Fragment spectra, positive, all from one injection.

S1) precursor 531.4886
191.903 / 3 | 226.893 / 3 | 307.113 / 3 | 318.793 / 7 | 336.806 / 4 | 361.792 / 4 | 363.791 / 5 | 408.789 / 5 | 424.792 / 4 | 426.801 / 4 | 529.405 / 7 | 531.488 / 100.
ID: The ion is C32H64N2NaO2+. Another ion of the same compound would help confirm this. RT = 10.7 min

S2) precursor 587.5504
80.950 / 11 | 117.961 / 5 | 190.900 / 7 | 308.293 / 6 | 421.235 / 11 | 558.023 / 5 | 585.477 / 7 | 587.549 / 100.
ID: Likely inorganic or metal-containing ion. This scan alone may not settle the call. RT = 11.1 min

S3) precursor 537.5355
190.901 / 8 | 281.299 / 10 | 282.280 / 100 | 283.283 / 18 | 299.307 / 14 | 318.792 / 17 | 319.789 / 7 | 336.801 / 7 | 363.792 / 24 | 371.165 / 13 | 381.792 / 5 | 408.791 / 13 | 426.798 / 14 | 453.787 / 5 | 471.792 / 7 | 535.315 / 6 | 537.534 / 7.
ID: The ion is C34H69N2O2+. RT = 11.1 min

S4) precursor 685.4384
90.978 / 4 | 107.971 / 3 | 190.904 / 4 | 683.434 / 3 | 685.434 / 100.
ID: Ion formula probably C42H63NaO4P+. Another ion of the same compound would help confirm this. RT = 11.4 min

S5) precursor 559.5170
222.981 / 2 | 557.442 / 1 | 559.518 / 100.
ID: Likely inorganic or metal-containing ion. This scan alone may not settle the call. RT = 11.5 min

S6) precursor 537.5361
281.296 / 20 (C18H37N2+) | 282.280 / 100 (C18H36NO+) | 283.284 / 19 | 284.287 / 2 | 299.305 / 25 (C18H39N2O+) | 300.308 / 6 | 537.534 / 4 (C34H69N2O2+ precursor).
ID: Tentatively N-[2-(hexadecanoylamino)ethyl]hexadecanamide, CCCCCCCCCCCCCCCC(=O)NCCNC(=O)CCCCCCCCCCCCCCC or a related isomer (C34H68N2O2, [M+H]+). RT = 11.5 min.
Ranked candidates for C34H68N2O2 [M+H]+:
- N-[2-(hexadecanoylamino)ethyl]hexadecanamide, CCCCCCCCCCCCCCCC(=O)NCCNC(=O)CCCCCCCCCCCCCCC: 0.68
- other: 0.32

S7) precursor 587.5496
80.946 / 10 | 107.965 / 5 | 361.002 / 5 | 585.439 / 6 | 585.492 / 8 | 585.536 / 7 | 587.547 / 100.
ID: Likely inorganic or metal-containing ion. This scan alone may not settle the call. RT = 11.7 min

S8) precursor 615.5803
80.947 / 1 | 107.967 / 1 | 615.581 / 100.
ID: Likely inorganic or metal-containing ion. This scan alone may not settle the call. RT = 12.0 min

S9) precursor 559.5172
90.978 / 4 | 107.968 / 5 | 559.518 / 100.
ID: Likely inorganic or metal-containing ion. This scan alone may not settle the call. RT = 12.0 min

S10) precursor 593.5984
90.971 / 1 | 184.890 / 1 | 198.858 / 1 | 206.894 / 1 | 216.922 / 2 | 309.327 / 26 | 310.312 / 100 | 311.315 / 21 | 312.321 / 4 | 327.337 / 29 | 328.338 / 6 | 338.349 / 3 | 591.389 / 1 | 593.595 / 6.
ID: The ion is C38H77N2O2+. RT = 12.1 min

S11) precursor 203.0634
119.061 / 5 (C7H7N2+) | 163.032 / 23 (C8H7N2S+) | 170.081 / 6 | 187.033 / 6 (C10H7N2S+) | 188.039 / 19 (C10H8N2S+•) | 189.043 / 6 | 203.064 / 100 (C11H11N2S+ precursor).
ID: The ion is C11H11N2S+. This scan alone may not settle the call. RT = 12.1 min.
Ranked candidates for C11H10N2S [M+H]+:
- 1,6-dimethyl-[1,3]thiazolo[3,2-a]benzimidazole, Cc1ccc2c(c1)nc1scc(C)n12: 0.12
- Cc1ccc2nc3scc(C)n3c2c1 (in silico): 0.05
- other: 0.83

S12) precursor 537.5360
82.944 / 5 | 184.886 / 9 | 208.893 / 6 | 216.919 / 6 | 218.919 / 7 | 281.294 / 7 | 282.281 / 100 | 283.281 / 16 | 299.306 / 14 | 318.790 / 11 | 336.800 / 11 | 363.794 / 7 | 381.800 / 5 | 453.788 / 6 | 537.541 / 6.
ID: The ion is C34H69N2O2+. RT = 12.1 min

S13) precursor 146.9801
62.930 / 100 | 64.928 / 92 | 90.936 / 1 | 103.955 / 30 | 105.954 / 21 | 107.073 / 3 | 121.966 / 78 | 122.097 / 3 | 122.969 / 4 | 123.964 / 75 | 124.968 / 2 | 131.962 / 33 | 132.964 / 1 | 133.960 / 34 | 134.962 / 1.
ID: Likely inorganic or metal-containing ion. RT = 12.2 min

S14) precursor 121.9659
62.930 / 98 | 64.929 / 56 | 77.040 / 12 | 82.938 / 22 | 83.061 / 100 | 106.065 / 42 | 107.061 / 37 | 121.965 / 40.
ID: Likely inorganic or metal-containing ion. RT = 12.2 min

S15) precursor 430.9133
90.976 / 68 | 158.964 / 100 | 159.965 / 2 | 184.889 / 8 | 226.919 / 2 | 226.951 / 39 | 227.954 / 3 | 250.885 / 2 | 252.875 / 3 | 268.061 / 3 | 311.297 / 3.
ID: Likely salt cluster ion: C6H6O12Na7+. RT = 12.2 min

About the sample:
Source: Acinonyx jubatus
Acquired on: maXis
Study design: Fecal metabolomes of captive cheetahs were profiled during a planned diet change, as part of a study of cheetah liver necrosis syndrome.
Material: feces
Treatment: beef-only diet
Extract: 50% methanol
Method: C18 UHPLC, maXis Q-TOF, positive mode
Study: SEED - Cheetah diet / livers necrosis study - Ion Identity Networking
